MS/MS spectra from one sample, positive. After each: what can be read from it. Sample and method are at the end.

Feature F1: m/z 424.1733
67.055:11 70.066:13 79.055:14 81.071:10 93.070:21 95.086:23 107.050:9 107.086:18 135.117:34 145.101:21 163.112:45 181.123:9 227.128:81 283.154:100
Precursor loses C2H8NO4P to 283.154. Small ions: 163.112 C11H15O+, 145.101 C11H13+, 135.117 C10H15+, 107.086 C8H11+, 107.050 C7H7O+, 95.086 C7H11+, 93.070 C7H9+, 81.071 C6H9+, 79.055 C6H7+. Energy setting: 27.5.

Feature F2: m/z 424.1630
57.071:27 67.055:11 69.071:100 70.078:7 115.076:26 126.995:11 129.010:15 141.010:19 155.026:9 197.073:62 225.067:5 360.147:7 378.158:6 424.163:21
Best ion formula, uncertain: C20H27ClN3O5+. Confidence 0.57. Energy setting: 27.5.
Assigned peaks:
424.163: C20H27ClN3O5+ precursor
378.158: C19H25ClN3O3+ loss of CH2O2
225.067: C12H14ClO2+ loss of C8H13N3O3
197.073: C11H14ClO+
155.026: C8H8ClO+
141.010: C7H6ClO+
129.010: C6H6ClO+
126.995: C6H4ClO+
115.076: C6H11O2+
69.071: C5H9+
67.055: C5H7+
57.071: C4H9+

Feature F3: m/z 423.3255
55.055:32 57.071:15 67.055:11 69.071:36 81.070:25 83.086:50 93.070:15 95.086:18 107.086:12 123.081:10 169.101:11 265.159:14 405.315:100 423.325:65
Ion C29H43O2+, likely [M+H-2H2O]+ of C29H46O4; structure open. Likely class: Steroids and steroid derivatives. Confidence 0.75. Energy setting: 27.5.
Assigned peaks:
423.325: C29H43O2+ precursor
405.315: C29H41O+ loss of H2O
265.159: C19H21O+ loss of C10H22O
169.101: C13H13+
123.081: C8H11O+
107.086: C8H11+
95.086: C7H11+
93.070: C7H9+
83.086: C6H11+
81.070: C6H9+
69.071: C5H9+
67.055: C5H7+
57.071: C4H9+
55.055: C4H7+

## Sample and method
Study organism: Cucurbita moschata
MS platform: Q Exactive
Dataset: Reference metabolome of Cucurbita moschata, several tissues, redundant spectra removed
